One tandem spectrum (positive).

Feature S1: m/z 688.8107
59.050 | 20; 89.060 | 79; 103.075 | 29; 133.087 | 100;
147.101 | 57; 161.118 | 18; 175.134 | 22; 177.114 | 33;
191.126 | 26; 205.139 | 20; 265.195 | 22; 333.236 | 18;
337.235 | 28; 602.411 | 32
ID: Fragments with one fitting formula: 89.060 C4H9O2+, 59.050 C3H7O+. RT 6.8 min.

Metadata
Source: Homo sapiens
Acquired on: Q-Tof Premier
Study design: Serum metabolomics of human samples analysed by LC-MS on a Q-Tof Premier.
Method: Q-Tof Premier
Material: serum
Data set: serum metabolomics
MassIVE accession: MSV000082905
